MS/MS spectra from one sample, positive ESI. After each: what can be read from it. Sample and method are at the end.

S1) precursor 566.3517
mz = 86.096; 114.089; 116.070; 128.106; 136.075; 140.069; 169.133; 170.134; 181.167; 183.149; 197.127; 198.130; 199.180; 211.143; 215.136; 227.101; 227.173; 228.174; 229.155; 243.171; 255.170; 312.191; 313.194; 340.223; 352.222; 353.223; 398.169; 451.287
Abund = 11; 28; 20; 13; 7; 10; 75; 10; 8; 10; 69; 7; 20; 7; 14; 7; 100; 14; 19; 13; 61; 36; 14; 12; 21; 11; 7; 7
C28H48N5O7+; most likely C28H47N5O7 as [M+H]+. No structure assigned. It comes off at 3.9 min.
Peak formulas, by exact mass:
- m/z 86.096 C5H12N+
- m/z 116.070 C5H10NO2+
- m/z 128.106 C7H14NO+
- m/z 136.075 C8H10NO+
- m/z 169.133 C9H17N2O+
- m/z 183.149 C10H19N2O+
- m/z 199.180 C11H23N2O+
- m/z 211.143 C11H19N2O2+
- m/z 227.173 C12H23N2O2+
- m/z 229.155 C11H21N2O3+
- m/z 243.171 C12H23N2O3+
- m/z 353.223 C17H29N4O4+
- m/z 398.169 C16H24N5O7+
- m/z 451.287 C23H39N4O5+

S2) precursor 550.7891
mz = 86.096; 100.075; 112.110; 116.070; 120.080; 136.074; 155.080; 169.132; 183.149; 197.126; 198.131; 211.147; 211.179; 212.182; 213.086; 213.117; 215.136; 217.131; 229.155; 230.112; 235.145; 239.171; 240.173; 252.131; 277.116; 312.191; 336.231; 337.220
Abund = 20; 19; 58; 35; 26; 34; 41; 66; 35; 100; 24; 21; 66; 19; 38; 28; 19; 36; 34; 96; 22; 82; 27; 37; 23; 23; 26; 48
By mass alone: 116.070 C5H10NO2+, 86.096 C5H12N+. No formula scored well. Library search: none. It comes off at 3.9 min.

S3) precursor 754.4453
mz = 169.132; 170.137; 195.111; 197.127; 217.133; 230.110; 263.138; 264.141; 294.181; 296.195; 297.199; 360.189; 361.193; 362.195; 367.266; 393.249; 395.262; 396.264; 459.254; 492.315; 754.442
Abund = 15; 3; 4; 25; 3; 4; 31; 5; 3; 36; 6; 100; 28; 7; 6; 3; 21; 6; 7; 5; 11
C39H60N7O8+; most likely C39H59N7O8 as [M+H]+. No structure assigned. It comes off at 4.0 min.
Chance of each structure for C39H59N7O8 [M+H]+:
- 12% CC(C)C(N)C(=O)N1CCCC1C(=O)NC(C(=O)NC(C(=O)N1CCCC1C(=O)N1CCCC1C(=O)NC(Cc1ccccc1)C(=O)O)C(C)C)C(C)C (in silico)
- 88% something else

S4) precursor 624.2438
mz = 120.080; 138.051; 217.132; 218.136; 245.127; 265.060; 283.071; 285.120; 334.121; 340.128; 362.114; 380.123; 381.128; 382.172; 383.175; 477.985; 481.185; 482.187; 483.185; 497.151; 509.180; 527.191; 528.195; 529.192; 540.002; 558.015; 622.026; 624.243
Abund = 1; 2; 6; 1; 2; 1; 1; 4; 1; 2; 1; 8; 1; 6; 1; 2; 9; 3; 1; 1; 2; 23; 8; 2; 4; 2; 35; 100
C29H39N5NaO7S+; most likely C29H39N5O7S as [M+Na]+. No structure assigned. It comes off at 4.0 min.
Chance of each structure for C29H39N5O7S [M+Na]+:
- 17% CSCCC(NC(=O)C1CCC(=O)N1)C(=O)N1CCCC1C(=O)NC(Cc1ccccc1)C(=O)N1CCCC1C(=O)O (in silico)
- 83% something else

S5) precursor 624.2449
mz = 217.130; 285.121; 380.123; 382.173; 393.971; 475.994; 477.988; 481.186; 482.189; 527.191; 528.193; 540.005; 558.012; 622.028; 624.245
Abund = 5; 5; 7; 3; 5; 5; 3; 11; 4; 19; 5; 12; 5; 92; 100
C29H39N5NaO7S+; most likely C29H39N5O7S as [M+Na]+. No structure assigned. It comes off at 4.1 min.

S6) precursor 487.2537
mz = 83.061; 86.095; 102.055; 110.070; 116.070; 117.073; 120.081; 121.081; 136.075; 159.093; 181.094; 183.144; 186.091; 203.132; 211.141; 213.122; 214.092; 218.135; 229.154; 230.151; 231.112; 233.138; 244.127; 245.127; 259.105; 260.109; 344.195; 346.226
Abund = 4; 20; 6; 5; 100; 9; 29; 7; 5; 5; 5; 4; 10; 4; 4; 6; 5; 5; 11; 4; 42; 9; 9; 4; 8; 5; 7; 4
C25H35N4O6+; most likely C25H34N4O6 as [M+H]+. No structure assigned. It comes off at 4.1 min.
Peak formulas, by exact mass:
- m/z 83.061 C4H7N2+
- m/z 86.095 C5H12N+
- m/z 102.055 C4H8NO2+
- m/z 110.070 C5H8N3+
- m/z 116.070 C5H10NO2+
- m/z 120.081 C8H10N+
- m/z 136.075 C8H10NO+
- m/z 159.093 C10H11N2+
- m/z 181.094 C4H13N4O4+
- m/z 186.091 C12H12NO+
- m/z 211.141 C6H19N4O4+
- m/z 229.154 C11H21N2O3+
- m/z 231.112 C13H15N2O2+
- m/z 244.127 C10H18N3O4+
- m/z 259.105 C9H15N4O5+
- m/z 260.109 C18H14NO+
- m/z 344.195 C19H26N3O3+

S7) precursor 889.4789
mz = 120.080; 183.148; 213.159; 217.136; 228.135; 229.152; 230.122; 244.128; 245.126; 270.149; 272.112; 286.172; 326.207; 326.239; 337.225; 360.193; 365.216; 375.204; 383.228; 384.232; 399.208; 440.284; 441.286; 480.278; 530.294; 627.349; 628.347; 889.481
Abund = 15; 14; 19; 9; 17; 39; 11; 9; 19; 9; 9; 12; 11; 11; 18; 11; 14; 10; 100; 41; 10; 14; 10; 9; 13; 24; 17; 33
Ion formula probably C46H65N8O10+. It comes off at 4.2 min.
Peak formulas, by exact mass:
- m/z 120.080 C8H10N+
- m/z 217.136 C13H17N2O+
- m/z 228.135 C10H18N3O3+
- m/z 286.172 C8H24N5O6+
- m/z 326.239 C12H32N5O5+
- m/z 889.481 C46H65N8O10+ precursor

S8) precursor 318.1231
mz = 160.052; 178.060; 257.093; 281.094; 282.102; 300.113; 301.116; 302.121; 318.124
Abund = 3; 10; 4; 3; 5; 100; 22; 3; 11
Ion formula probably C19H16N3O2+. It comes off at 4.2 min.
Peak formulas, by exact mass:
- m/z 178.060 C8H8N3O2+
- m/z 282.102 C19H12N3+
- m/z 300.113 C19H14N3O+
- m/z 318.124 C19H16N3O2+ precursor

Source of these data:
Source given for the study: environmental samples
Mass spectrometer: maXis
Study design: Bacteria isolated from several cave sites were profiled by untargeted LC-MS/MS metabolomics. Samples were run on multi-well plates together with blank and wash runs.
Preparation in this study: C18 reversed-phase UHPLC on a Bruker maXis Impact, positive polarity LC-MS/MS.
Setting: cave
Material: bacterial isolate
Data set: Cave Bacteria Metabolic Profiling
